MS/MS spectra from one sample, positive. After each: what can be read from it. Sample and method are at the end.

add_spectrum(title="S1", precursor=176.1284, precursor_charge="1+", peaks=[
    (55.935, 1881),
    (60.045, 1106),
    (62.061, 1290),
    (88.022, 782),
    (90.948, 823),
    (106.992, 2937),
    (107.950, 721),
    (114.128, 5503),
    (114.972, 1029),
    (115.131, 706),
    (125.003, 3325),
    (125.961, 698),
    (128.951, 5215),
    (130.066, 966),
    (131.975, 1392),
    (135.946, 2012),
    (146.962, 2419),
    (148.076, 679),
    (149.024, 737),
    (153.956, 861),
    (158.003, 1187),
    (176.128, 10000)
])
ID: Ion formula probably C8H18NO3+. Much of the strong signal is not assigned to this ion. RT 0.9 min.

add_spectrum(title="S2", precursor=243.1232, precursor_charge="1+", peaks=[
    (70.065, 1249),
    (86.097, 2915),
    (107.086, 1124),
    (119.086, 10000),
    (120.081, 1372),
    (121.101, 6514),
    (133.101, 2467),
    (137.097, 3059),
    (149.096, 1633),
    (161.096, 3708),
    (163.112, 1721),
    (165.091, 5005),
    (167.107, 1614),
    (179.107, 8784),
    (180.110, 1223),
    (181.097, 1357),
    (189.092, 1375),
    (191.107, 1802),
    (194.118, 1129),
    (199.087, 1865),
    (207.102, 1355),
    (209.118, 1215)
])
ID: Mass differences fit 2 H2O to 207.102, 3 H2O to 189.092, CH2O2 + H2O to 179.107. Fragments with one fitting formula: 163.112 C11H15O+, 149.096 C10H13O+, 137.097 C9H13O+, 133.101 C10H13+, 121.101 C9H13+, 120.081 C8H10N+, 119.086 C9H11+, 107.086 C8H11+, 86.097 C5H12N+, 70.065 C4H8N+. No formula scored well. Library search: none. RT 2.6 min.

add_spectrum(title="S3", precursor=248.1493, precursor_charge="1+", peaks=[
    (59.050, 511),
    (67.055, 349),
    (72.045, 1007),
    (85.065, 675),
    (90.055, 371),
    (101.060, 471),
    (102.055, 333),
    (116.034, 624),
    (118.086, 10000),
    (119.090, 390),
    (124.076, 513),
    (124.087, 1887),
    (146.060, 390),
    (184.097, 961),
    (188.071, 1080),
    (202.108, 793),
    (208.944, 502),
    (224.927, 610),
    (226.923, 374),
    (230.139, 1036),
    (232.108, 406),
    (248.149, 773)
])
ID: [M+H]+ of C11H21NO5, probably CCOC(=O)CCNC(=O)C(O)C(C)(C)CO. RT 2.5 min.
Possible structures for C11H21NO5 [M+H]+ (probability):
- 0.71 CCOC(=O)CCNC(=O)C(O)C(C)(C)CO
- 0.29 other
Annotated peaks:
- 59.050 = C3H7O+
- 72.045 = C3H6NO+
- 85.065 = C5H9O+
- 101.060 = C5H9O2+
- 116.034 = C4H6NO3+
- 118.086 = C5H12NO2+ (*NCCC(=O)OCC)
- 124.076 = C7H10NO+
- 184.097 = C9H14NO3+ (loss of C2H8O2)
- 202.108 = C9H16NO4+ (loss of C2H6O)
- 230.139 = C11H20NO4+ (loss of H2O)
- 248.149 = precursor

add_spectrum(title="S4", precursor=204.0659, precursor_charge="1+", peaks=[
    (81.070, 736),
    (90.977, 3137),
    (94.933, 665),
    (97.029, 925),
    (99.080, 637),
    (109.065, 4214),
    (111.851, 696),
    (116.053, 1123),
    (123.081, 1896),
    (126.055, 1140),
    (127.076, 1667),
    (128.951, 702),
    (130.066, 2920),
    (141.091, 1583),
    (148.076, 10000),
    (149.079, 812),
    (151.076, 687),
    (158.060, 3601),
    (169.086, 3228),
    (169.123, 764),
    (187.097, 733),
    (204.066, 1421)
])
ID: Ion formula C11H10NO3+; adduct and structure open. RT 2.8 min.

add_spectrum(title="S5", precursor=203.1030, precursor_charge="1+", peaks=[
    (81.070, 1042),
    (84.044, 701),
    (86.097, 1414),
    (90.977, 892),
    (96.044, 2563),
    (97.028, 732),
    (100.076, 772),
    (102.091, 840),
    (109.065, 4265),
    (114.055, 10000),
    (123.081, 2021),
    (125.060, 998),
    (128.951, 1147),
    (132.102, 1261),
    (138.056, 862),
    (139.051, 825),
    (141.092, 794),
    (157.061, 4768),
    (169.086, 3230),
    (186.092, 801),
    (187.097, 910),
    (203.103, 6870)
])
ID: Ion formula probably C8H15N2O4+. RT 0.6 min.
Annotated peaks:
- 81.070 = C6H9+
- 84.044 = C4H6NO+
- 86.097 = C5H12N+
- 96.044 = C5H6NO+
- 97.028 = C5H5O2+
- 100.076 = C5H10NO+
- 102.091 = C5H12NO+
- 109.065 = C7H9O+ (loss of CH6N2O3)
- 114.055 = C5H8NO2+ (loss of C3H7NO2)
- 125.060 = C7H9O2+ (loss of CH6N2O2)
- 132.102 = C6H14NO2+ (loss of C2HNO2)
- 138.056 = C7H8NO2+ (loss of CH7NO2)
- 139.051 = C6H7N2O2+ (loss of C2H8O2)
- 157.061 = C6H9N2O3+ (loss of C2H6O)
- 203.103 = precursor

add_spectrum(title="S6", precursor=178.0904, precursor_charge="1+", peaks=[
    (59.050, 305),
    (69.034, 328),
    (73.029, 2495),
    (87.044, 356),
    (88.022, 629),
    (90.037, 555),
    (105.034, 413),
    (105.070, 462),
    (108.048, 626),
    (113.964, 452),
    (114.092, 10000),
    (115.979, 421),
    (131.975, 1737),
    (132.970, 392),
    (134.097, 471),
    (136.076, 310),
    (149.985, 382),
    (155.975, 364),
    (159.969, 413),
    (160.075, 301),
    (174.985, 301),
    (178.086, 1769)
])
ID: Ion formula probably C7H16NO2S+. This spectrum alone may not be enough to confirm it. RT 0.6 min.
Annotated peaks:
- 73.029 = C3H5O2+
- 88.022 = C3H6NS+ (loss of C4H10O2)
- 90.037 = C3H8NS+ (loss of C4H8O2)
- 108.048 = C3H10NOS+ (loss of C4H6O)
- 114.092 = C6H12NO+ (loss of CH4OS)

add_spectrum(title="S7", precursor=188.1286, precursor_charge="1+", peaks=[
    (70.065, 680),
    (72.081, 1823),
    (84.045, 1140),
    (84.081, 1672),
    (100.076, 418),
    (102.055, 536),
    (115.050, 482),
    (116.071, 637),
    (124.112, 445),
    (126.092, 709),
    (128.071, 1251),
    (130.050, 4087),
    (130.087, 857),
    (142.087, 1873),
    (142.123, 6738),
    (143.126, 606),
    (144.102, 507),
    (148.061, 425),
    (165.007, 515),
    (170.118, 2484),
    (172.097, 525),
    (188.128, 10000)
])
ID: Ion C9H18NO3+, likely [M+H]+ of C9H17NO3; structure open. RT 0.3 min.
Annotated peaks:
- 70.065 = C4H8N+
- 72.081 = C4H10N+
- 84.045 = C4H6NO+
- 84.081 = C5H10N+
- 100.076 = C5H10NO+ (loss of C4H8O2)
- 102.055 = C4H8NO2+ (loss of C5H10O)
- 116.071 = C5H10NO2+ (loss of C4H8O)
- 124.112 = C8H14N+ (loss of CH2O2 + H2O)
- 126.092 = C7H12NO+ (loss of C2H6O2)
- 128.071 = C6H10NO2+ (loss of C3H8O)
- 130.050 = C5H8NO3+ (loss of C4H10)
- 130.087 = C6H12NO2+ (loss of C3H6O)
- 142.087 = C7H12NO2+ (loss of C2H6O)
- 142.123 = C8H16NO+ (loss of CH2O2)
- 144.102 = C7H14NO2+ (loss of C2H4O)
- 170.118 = C9H16NO2+ (loss of H2O)
- 172.097 = C8H14NO3+ (loss of CH4)
- 188.128 = precursor

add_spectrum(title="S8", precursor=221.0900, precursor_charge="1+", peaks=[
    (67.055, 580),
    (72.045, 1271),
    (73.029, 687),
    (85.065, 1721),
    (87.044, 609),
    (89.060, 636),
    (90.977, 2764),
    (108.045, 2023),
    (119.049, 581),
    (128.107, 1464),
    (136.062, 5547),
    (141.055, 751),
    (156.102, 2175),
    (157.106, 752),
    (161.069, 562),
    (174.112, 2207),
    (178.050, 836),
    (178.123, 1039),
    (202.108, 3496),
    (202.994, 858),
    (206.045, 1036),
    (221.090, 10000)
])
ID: Ion formula C9H14N2NaO3+; adduct and structure open. This ion alone may not settle the call. RT 0.4 min.

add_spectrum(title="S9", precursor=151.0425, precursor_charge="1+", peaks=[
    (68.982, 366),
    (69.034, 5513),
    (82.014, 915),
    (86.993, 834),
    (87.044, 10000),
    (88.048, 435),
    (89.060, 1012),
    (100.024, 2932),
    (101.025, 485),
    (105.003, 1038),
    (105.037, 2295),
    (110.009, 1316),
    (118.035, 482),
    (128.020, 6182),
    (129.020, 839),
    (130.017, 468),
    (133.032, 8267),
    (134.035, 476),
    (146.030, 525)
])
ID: Ion C5H11O3S+, likely [M+H]+ of C5H10O3S; structure open. RT 0.4 min.
Annotated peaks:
- 69.034 = C4H5O+ (loss of CH6O2S)
- 87.044 = C4H7O2+ (loss of CH4OS)
- 89.060 = C4H9O2+ (loss of CH2OS)
- 105.037 = C4H9OS+ (loss of CH2O2)
- 133.032 = C5H9O2S+ (loss of H2O)

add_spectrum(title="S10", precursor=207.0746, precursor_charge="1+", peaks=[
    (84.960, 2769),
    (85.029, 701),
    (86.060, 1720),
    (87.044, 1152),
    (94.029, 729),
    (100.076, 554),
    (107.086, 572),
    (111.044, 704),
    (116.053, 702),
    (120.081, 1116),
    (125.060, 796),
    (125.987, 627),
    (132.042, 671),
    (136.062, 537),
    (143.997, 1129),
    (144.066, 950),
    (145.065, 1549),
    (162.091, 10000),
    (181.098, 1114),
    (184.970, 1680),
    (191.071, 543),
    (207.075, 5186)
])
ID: Ion formula probably C8H12N2NaO3+. This ion alone may not settle the call. Much of the strong signal is not assigned to this ion. RT 0.4 min.

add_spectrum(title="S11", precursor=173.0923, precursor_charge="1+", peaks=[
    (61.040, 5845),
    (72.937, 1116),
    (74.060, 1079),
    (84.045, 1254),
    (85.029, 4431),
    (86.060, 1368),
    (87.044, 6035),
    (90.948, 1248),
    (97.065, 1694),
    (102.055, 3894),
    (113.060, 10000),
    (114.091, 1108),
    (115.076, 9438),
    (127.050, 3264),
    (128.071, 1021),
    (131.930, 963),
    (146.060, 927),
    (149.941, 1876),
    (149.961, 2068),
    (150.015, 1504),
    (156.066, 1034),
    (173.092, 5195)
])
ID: Ion formula probably C7H13N2O3+. This ion alone may not settle the call. RT 0.6 min.
Annotated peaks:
- 74.060 = C3H8NO+ (loss of C4H5NO2)
- 84.045 = C4H6NO+ (loss of C3H7NO2)
- 85.029 = C4H5O2+ (loss of C3H8N2O)
- 86.060 = C4H8NO+ (loss of C3H5NO2)
- 87.044 = C4H7O2+ (loss of C3H6N2O)
- 97.065 = C6H9O+ (loss of CH4N2O2)
- 102.055 = C4H8NO2+ (loss of C3H5NO)
- 113.060 = C6H9O2+ (loss of CH4N2O)
- 114.091 = C6H12NO+ (loss of CHNO2)
- 115.076 = C6H11O2+ (loss of CH2N2O)
- 127.050 = C5H7N2O2+ (loss of C2H6O)
- 128.071 = C6H10NO2+ (loss of CH3NO)
- 156.066 = C7H10NO3+ (loss of NH3)
- 173.092 = precursor

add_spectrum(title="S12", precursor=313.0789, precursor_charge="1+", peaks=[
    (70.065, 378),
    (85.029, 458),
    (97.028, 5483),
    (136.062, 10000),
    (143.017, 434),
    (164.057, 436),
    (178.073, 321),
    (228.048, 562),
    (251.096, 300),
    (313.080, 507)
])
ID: Fragments with one fitting formula: 136.062 C5H6N5+, 97.028 C5H5O2+. No formula scored well. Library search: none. RT 0.3 min.

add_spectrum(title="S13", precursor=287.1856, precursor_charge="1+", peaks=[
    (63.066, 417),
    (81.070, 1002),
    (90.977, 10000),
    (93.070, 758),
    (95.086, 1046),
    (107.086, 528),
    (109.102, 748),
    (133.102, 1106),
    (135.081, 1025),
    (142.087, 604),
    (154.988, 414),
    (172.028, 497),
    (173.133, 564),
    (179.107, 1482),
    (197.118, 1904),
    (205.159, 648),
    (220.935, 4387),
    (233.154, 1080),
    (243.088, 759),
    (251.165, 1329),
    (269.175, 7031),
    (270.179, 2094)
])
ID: Ion formula probably C15H27O5+. RT 2.6 min.

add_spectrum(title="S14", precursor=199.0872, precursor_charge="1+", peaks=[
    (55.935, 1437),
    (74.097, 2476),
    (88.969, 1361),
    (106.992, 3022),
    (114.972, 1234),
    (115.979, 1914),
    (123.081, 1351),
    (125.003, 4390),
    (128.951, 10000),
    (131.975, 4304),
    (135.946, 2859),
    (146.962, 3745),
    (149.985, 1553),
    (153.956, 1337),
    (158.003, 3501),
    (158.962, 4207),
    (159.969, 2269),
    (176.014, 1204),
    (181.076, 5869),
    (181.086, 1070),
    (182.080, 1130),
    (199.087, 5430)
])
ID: Ion formula probably C12H11N2O+. This spectrum alone may not be enough to confirm it. Much of the strong signal is not assigned to this ion. RT 2.3 min.

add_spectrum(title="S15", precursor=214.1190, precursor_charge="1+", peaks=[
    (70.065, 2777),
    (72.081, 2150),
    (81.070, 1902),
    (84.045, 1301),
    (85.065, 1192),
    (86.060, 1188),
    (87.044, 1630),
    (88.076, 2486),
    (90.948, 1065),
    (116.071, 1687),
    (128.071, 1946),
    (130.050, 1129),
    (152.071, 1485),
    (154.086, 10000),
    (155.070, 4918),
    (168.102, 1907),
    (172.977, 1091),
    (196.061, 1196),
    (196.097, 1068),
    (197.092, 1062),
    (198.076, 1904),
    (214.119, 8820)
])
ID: Ion formula probably C9H16N3O3+. RT 0.5 min.
Annotated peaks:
- 70.065 = C4H8N+
- 72.081 = C4H10N+
- 81.070 = C6H9+
- 84.045 = C4H6NO+
- 85.065 = C5H9O+
- 86.060 = C4H8NO+
- 87.044 = C4H7O2+
- 88.076 = C4H10NO+
- 116.071 = C5H10NO2+ (loss of C4H6N2O)
- 128.071 = C6H10NO2+ (loss of C3H6N2O)
- 130.050 = C5H8NO3+ (loss of C4H8N2)
- 152.071 = C8H10NO2+ (loss of CH6N2O)
- 154.086 = C8H12NO2+ (loss of CH4N2O)
- 155.070 = C8H11O3+ (loss of CH5N3)
- 197.092 = C9H13N2O3+ (loss of NH3)
- 214.119 = precursor

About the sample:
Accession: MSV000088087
